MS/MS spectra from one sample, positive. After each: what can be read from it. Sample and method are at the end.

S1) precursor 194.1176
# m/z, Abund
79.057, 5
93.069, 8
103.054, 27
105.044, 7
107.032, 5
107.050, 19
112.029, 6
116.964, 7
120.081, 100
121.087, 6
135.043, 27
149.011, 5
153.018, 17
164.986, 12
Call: Ion formula probably C11H16NO2+. This spectrum alone may not be enough to confirm it. (p = 0.81). Retention time: 2.8 min.
Assigned peaks: m/z 135.043 C8H7O2+ loss of C3H9N | m/z 120.081 C8H10N+ loss of C3H6O2 | m/z 107.050 C7H7O+ loss of C4H9NO | m/z 103.054 C8H7+ loss of C3H9NO2 | m/z 93.069 C7H9+ loss of C4H7NO2
Ranked candidates for C11H15NO2 [M+H]+: Ethyl L-phenylalanate, CCOC(=O)C(N)Cc1ccccc1: 44% | something else: 56%

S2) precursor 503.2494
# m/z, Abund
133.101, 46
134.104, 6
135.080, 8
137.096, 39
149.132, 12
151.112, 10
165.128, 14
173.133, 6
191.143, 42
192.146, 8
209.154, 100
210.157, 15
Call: Tentatively CC1=C(C=CC(C)OC2OC(COC3OCC(O)C(O)C3O)C(O)C(O)C2O)C(C)(C)CC(=O)C1 or a related isomer (C24H38O11, [M+H]+). (p = 0.51). Retention time: 3.4 min.
Assigned peaks: m/z 209.154 C13H21O2+ | m/z 191.143 C13H19O+ | m/z 173.133 C13H17+ | m/z 165.128 C11H17O+ | m/z 151.112 C10H15O+ | m/z 149.132 C11H17+ | m/z 137.096 C9H13O+ | m/z 135.080 C9H11O+ | m/z 133.101 C10H13+
Ranked candidates for C24H38O11 [M+H]+: CC1=C(C=CC(C)OC2OC(COC3OCC(O)C(O)C3O)C(O)C(O)C2O)C(C)(C)CC(=O)C1: 25% | CC1=CC(=O)CC(C)(C)C1C=CC(C)OC1OC(COC2OC(CO)C(O)C2O)C(O)C(O)C1O: 7% | CC1=C(C=CC(C)OC2OC(CO)C(O)C(O)C2OC2OCC(O)(CO)C2O)C(C)(C)CC(=O)C1: 5% | 3-Oxo-alpha-ionol 9-[apiosyl-(1->6)-glucoside], CC1=CC(=O)CC(C)(C)C1C=CC(C)OC1OC(COC2OCC(O)(CO)C2O)C(O)C(O)C1O: 3% | something else: 60%

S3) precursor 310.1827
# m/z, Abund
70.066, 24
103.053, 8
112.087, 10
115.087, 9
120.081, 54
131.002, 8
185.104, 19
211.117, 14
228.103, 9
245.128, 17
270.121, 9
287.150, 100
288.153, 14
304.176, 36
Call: Low-mass fragments fit 120.081 C8H10N+. Retention time: 2.9 min.

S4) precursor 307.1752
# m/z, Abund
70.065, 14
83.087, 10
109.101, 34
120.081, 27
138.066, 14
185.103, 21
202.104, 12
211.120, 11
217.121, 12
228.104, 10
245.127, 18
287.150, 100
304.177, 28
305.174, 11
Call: Low-mass fragments fit 138.066 C6H8N3O+, 120.081 C8H10N+, 109.101 C8H13+, 70.065 C4H8N+. Retention time: 2.9 min.

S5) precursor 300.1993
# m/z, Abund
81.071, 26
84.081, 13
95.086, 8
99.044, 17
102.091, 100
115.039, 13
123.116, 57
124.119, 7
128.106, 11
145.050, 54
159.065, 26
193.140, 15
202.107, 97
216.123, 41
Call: Reads as magnesium adduct ion (MgC12H31NO4Na+). (p = 0.56). Retention time: 3.0 min.

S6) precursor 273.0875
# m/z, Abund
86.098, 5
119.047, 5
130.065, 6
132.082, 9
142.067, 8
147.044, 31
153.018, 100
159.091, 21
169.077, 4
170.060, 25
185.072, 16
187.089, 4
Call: Tentatively Malonyltryptophan, O=C(O)CC(=O)NC(Cc1c[nH]c2ccccc12)C(=O)O or a related isomer (C14H14N2O5, [M+H-H2O]+). Another ion of the same compound would help confirm this. (p = 0.55). Retention time: 3.1 min.
Assigned peaks: m/z 185.072 C11H9N2O+ loss of C3H4O3 | m/z 170.060 C11H8NO+ loss of C3H5NO3 | m/z 169.077 C11H9N2+ loss of C3H4O4 | m/z 159.091 C10H11N2+ loss of C4H2O4 | m/z 153.018 C7H5O4+ loss of C7H8N2 | m/z 147.044 C9H7O2+ loss of C5H6N2O2 | m/z 130.065 C9H8N+ loss of C5H5NO4

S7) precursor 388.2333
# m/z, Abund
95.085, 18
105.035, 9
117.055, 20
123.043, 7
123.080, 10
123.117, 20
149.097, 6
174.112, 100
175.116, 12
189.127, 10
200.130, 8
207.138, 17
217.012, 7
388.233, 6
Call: Formula candidates: C19H34NO7+ (58% of fragment height). Under C19H34NO7+: peaks explained: 207.138 C13H19O2+, 189.127 C13H17O+, 174.112 C8H16NO3+, 149.097 C10H13O+, 123.117 C9H15+, 123.080 C8H11O+, 123.043 C7H7O2+, 117.055 C5H9O3+, 95.085 C7H11+. Retention time: 2.8 min.

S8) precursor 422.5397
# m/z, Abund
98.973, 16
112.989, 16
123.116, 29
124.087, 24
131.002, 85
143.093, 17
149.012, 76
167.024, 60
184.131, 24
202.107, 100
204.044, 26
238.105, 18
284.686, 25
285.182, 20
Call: Low-mass fragments fit 124.087 C6H10N3+, 123.116 C9H15+. Retention time: 3.1 min.

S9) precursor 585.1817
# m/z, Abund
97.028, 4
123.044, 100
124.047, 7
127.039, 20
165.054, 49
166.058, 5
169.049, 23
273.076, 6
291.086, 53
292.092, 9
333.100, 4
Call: Tentatively 3-hydroxyphloretin 2'-O-xylosylglucoside, O=C(CCc1ccc(O)c(O)c1)c1c(O)cc(O)cc1OC1OC(COC2OCC(O)C(O)C2O)C(O)C(O)C1O or a related isomer (C26H32O15, [M+H]+). (p = 0.52). Retention time: 3.2 min.
Assigned peaks: m/z 291.086 C15H15O6+ | m/z 273.076 C15H13O5+ | m/z 169.049 C8H9O4+ | m/z 165.054 C9H9O3+ | m/z 127.039 C6H7O3+ | m/z 123.044 C7H7O2+ | m/z 97.028 C5H5O2+

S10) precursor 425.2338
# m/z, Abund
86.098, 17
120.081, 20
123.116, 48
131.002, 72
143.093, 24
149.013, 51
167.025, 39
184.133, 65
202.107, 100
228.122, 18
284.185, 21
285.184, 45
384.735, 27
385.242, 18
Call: Low-mass fragments fit 120.081 C8H10N+. Retention time: 3.0 min.

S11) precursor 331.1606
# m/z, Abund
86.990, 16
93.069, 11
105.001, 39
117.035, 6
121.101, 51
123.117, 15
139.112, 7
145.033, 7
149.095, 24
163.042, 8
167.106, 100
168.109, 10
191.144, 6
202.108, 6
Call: Low-mass fragments fit 123.117 C9H15+, 121.101 C9H13+, 93.069 C7H9+. Retention time: 3.3 min.

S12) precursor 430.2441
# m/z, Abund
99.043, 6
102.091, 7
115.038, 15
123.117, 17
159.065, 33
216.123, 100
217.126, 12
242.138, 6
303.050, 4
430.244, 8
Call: [M+H]+ of C21H35NO8, probably COC(=O)CCC(=O)OCCN1C(C)(C)CC(OC(=O)CCC(=O)OC)CC1(C)C. Likely class: Carboxylic acids and derivatives. (p = 0.78). Retention time: 3.4 min.
Assigned peaks: m/z 430.244 C21H36NO8+ (precursor) | m/z 242.138 C12H20NO4+ loss of C9H16O4 | m/z 216.123 C10H18NO4+ | m/z 159.065 C7H11O4+ | m/z 123.117 C9H15+ | m/z 115.038 C5H7O3+ | m/z 102.091 C5H12NO+ | m/z 99.043 C5H7O2+
Ranked candidates for C21H35NO8 [M+H]+: COC(=O)CCC(=O)OCCN1C(C)(C)CC(OC(=O)CCC(=O)OC)CC1(C)C: 78% | something else: 22%

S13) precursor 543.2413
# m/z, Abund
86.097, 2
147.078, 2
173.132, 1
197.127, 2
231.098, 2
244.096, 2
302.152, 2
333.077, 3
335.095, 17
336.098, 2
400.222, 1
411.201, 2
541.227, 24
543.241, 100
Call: Likely formula C24H40O12 ([M+Na]+, ion C24H40NaO12+). Retention time: 2.9 min.

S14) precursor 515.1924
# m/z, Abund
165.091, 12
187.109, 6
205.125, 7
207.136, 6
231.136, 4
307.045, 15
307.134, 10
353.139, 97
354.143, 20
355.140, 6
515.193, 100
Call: Ion formula probably C22H36NaO10S+. (p = 0.64). Retention time: 3.3 min.
Assigned peaks: m/z 515.193 C22H36NaO10S+ (precursor) | m/z 355.140 C17H23O8+ loss of C5H13NaO2S | m/z 353.139 C16H26NaO5S+ loss of C6H10O5 | m/z 307.134 C15H24NaO3S+ | m/z 307.045 C9H16NaO8S+ | m/z 231.136 C13H20NaO2+ | m/z 207.136 C11H20NaO2+ | m/z 187.109 C11H16NaO+ | m/z 165.091 C10H13O2+

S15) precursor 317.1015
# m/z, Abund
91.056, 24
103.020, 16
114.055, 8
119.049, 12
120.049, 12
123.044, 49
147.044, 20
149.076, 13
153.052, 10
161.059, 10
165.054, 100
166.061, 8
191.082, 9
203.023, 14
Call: Ion formula probably C17H17O6+. This scan alone may not settle the call. (p = 0.64). Retention time: 2.8 min.
Assigned peaks: m/z 165.054 C9H9O3+ loss of C8H8O3 | m/z 147.044 C9H7O2+ loss of C8H10O4 | m/z 123.044 C7H7O2+ loss of C10H10O4 | m/z 119.049 C8H7O+ loss of C9H10O5

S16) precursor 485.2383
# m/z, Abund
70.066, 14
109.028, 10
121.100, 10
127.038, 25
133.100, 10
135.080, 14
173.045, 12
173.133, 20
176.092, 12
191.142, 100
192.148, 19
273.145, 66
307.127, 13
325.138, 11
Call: Low-mass fragments fit 173.133 C13H17+, 109.028 C6H5O2+. Retention time: 3.3 min.

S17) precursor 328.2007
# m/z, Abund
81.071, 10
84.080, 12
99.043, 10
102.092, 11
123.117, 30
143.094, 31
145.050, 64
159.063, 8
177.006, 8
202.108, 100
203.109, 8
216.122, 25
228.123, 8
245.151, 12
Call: Low-mass fragments fit 123.117 C9H15+, 102.092 C5H12NO+, 81.071 C6H9+. Retention time: 3.2 min.

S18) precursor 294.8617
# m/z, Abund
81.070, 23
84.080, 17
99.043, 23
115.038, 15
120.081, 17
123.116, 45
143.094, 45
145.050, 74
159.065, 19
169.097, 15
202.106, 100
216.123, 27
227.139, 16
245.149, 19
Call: Low-mass fragments fit 84.080 C5H10N+, 81.070 C6H9+. Retention time: 3.0 min.

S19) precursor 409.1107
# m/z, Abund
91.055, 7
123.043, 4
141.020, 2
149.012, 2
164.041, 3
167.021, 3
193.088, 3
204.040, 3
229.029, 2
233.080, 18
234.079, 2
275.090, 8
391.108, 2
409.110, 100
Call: The ion is C17H22NaO10+. Retention time: 2.9 min.

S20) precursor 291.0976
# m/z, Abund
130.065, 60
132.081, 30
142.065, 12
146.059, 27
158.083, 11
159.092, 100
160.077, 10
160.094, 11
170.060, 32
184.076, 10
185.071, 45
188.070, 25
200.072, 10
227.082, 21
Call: Tentatively Malonyltryptophan, O=C(O)CC(=O)NC(Cc1c[nH]c2ccccc12)C(=O)O (C14H14N2O5, [M+H]+). (p = 0.66). Retention time: 3.1 min.
Assigned peaks: m/z 227.082 C13H11N2O2+ loss of CH2O2 + H2O | m/z 200.072 C12H10NO2+ loss of C2H5NO3 | m/z 188.070 C11H10NO2+ loss of C3H5NO3 | m/z 185.071 C11H9N2O+ loss of C3H6O4 | m/z 184.076 C12H10NO+ loss of C2H5NO4 | m/z 170.060 C11H8NO+ loss of C3H7NO4 | m/z 159.092 C10H11N2+ loss of C4H4O5 | m/z 158.083 C10H10N2+• | m/z 146.059 C9H8NO+ loss of C5H7NO4 | m/z 142.065 C10H8N+ loss of C4H7NO5 | m/z 132.081 C9H10N+ loss of C5H5NO5 | m/z 130.065 C9H8N+ loss of C5H7NO5
Ranked candidates for C14H14N2O5 [M+H]+: Malonyltryptophan, O=C(O)CC(=O)NC(Cc1c[nH]c2ccccc12)C(=O)O: 66% | something else: 34%

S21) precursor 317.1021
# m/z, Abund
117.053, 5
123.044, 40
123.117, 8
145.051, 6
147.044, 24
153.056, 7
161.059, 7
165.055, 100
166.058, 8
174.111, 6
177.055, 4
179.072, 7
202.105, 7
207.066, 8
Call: Likely formula C17H16O6 ([M+H]+, ion C17H17O6+). (p = 0.85). Retention time: 3.2 min.
Assigned peaks: m/z 207.066 C11H11O4+ loss of C6H6O2 | m/z 177.055 C10H9O3+ loss of C7H8O3 | m/z 165.055 C9H9O3+ loss of C8H8O3 | m/z 161.059 C10H9O2+ loss of C7H8O4 | m/z 153.056 C8H9O3+ loss of C9H8O3 | m/z 147.044 C9H7O2+ loss of C8H10O4 | m/z 123.044 C7H7O2+ loss of C10H10O4

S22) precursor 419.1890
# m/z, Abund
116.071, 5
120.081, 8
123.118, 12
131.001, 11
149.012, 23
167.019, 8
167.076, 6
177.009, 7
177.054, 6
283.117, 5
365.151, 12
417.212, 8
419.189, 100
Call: Low-mass fragments fit 120.081 C8H10N+, 116.071 C5H10NO2+. Retention time: 3.3 min.

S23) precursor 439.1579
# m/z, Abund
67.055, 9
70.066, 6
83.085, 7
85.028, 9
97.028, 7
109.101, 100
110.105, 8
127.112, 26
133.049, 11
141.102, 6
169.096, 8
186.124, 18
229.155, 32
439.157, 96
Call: Ion formula probably C19H28NaO10+. Another ion of the same compound would help confirm this. (p = 0.78). Retention time: 2.9 min.
Assigned peaks: m/z 439.157 C19H28NaO10+ (precursor) | m/z 133.049 C5H9O4+ | m/z 127.112 C8H15O+ | m/z 109.101 C8H13+ | m/z 97.028 C5H5O2+ | m/z 85.028 C4H5O2+ | m/z 83.085 C6H11+ | m/z 67.055 C5H7+

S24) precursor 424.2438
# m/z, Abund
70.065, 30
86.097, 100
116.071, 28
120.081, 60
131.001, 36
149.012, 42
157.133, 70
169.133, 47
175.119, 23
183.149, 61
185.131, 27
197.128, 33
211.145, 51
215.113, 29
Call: Low-mass fragments fit 120.081 C8H10N+, 116.071 C5H10NO2+, 86.097 C5H12N+, 70.065 C4H8N+. Retention time: 3.2 min.

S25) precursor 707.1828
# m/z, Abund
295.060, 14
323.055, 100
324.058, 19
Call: Ion formula probably C32H35O18+. (p = 0.80). Retention time: 3.0 min.
Assigned peaks: m/z 323.055 C18H11O6+ | m/z 295.060 C17H11O5+

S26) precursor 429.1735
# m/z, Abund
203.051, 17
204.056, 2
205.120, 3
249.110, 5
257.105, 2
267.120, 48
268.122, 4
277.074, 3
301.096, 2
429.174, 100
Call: Likely formula C18H30O10 ([M+Na]+, ion C18H30NaO10+). This scan alone may not settle the call. (p = 0.92). Retention time: 3.3 min.
Assigned peaks: m/z 429.174 C18H30NaO10+ (precursor) | m/z 267.120 C12H20NaO5+ loss of C6H10O5 | m/z 249.110 C12H18NaO4+ loss of C6H12O6 | m/z 205.120 C11H18NaO2+
Ranked candidates for C18H30O10 [M+Na]+: CC(CC=CCC(C)C(CC(=O)O)OC1OC(CO)C(O)C(O)C1O)C(=O)O: 10% | something else: 90%

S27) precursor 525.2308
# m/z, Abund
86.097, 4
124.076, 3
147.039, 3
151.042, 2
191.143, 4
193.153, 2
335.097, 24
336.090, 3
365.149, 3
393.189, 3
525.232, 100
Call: Neutral losses: C5H8O4 to 393.189. Low-mass fragments fit 124.076 C7H10NO+. Retention time: 3.3 min.

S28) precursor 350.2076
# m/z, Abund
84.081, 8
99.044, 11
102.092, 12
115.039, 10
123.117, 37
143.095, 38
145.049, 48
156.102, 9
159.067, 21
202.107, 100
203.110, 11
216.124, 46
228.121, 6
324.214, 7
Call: Low-mass fragments fit 159.067 C8H7N4+, 156.102 C8H14NO2+, 123.117 C9H15+, 115.039 C5H7O3+, 102.092 C5H12NO+, 99.044 C5H7O2+, 84.081 C5H10N+. Formula candidates: C18H28N3O4+ (70% of fragment height). Retention time: 3.2 min.

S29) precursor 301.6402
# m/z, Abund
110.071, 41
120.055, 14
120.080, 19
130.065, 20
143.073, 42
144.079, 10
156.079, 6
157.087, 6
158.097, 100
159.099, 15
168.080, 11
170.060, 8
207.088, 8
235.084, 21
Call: No annotation. Retention time: 3.2 min.

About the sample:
Source given for the study: food metagenome
Mass spectrometer: maXis
This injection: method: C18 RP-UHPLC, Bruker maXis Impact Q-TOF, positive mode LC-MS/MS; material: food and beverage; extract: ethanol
Study: Global Foodomics dataset 3500
